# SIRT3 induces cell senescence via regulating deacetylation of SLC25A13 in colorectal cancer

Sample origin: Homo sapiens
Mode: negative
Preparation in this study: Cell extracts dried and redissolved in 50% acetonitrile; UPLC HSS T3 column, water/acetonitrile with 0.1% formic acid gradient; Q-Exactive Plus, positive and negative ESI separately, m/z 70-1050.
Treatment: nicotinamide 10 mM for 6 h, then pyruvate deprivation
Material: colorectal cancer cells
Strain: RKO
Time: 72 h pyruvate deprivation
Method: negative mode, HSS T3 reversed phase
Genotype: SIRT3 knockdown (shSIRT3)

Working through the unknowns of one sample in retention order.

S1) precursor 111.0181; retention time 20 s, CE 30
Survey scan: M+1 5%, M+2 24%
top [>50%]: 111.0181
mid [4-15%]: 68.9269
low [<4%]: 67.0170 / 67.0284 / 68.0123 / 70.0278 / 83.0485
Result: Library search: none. Formula: undetermined. Precursor loses HNCO to 68.0123, CO2 to 67.0284.

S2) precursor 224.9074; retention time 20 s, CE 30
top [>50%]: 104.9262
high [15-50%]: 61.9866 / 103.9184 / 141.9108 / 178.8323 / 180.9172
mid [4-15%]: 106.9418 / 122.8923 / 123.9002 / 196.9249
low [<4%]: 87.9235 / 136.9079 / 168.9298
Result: Reads as inorganic or metal-containing ion. Confidence 0.80. The spectrum may be mixed.

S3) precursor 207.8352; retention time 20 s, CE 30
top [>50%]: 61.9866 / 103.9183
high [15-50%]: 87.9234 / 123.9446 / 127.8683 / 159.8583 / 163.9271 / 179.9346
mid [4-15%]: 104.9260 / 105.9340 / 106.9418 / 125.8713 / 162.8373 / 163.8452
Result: Reads as inorganic or metal-containing ion. Confidence 0.80. The spectrum may be mixed.

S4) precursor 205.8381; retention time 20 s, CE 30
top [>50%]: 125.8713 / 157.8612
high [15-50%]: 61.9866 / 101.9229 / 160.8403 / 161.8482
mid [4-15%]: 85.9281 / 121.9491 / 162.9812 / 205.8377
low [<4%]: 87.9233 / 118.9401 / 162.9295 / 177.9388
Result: Reads as inorganic or metal-containing ion. Confidence 0.80.

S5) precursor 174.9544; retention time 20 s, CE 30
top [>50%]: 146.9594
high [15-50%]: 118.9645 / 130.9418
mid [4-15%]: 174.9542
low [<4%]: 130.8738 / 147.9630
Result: Reads as inorganic or metal-containing ion. Confidence 0.80.

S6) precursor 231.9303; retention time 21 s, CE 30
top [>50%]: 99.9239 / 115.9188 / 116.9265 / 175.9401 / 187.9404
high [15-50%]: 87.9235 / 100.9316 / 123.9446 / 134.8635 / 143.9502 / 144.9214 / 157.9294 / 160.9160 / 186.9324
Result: Reads as inorganic or metal-containing ion. Confidence 0.80.

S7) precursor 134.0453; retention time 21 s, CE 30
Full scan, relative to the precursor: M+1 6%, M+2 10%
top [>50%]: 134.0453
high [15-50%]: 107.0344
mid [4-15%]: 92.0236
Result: Ion formula C4H8NO4-; adduct and structure open. This scan alone may not settle the call. Confidence 0.91.
Peak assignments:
- 107.0344 C3H7O4- (HCN lost)
- 134.0453 C4H8NO4- (precursor)

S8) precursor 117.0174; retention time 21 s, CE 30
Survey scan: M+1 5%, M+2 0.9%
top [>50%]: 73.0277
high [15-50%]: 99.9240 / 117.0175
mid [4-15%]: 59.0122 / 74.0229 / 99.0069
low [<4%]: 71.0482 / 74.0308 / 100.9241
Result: Reads as inorganic or metal-containing ion. This scan alone may not settle the call. Confidence 0.78.

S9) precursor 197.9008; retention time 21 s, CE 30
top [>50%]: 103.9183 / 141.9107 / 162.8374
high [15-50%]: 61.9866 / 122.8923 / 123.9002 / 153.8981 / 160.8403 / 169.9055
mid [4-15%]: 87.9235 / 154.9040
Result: Reads as inorganic or metal-containing ion. Confidence 0.80. The spectrum may be mixed.

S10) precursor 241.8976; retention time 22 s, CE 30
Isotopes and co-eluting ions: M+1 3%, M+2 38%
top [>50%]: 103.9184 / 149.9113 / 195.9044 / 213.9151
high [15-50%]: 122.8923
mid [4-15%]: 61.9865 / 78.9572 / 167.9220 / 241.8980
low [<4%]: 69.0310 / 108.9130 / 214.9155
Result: Reads as inorganic or metal-containing ion. Confidence 0.80.

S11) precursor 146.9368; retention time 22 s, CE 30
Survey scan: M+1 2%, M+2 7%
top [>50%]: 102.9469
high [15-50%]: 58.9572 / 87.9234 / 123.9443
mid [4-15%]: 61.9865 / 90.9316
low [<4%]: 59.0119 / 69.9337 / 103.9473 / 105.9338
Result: Reads as inorganic or metal-containing ion. Confidence 0.80.

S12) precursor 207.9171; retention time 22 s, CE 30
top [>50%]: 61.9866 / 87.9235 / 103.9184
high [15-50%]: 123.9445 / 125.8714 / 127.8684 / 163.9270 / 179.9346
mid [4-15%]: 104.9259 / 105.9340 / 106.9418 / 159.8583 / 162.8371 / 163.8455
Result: Reads as inorganic or metal-containing ion. This scan alone may not settle the call. Confidence 0.78. The spectrum may be mixed.

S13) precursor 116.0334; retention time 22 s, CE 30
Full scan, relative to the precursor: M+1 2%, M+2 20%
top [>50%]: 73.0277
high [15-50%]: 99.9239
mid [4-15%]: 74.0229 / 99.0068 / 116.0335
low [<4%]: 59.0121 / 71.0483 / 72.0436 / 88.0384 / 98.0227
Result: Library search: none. Formula: undetermined. Precursor loses NH3 to 99.0068, HNCO to 73.0277.

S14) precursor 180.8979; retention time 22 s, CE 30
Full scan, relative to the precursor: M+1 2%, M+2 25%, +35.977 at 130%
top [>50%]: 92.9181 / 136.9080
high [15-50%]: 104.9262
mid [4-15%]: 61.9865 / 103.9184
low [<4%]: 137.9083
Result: Reads as inorganic or metal-containing ion. Confidence 0.80.

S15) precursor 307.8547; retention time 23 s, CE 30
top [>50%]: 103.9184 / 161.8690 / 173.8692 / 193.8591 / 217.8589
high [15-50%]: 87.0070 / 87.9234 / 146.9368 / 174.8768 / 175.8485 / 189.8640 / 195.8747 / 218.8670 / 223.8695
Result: Reads as inorganic or metal-containing ion. Confidence 0.80.
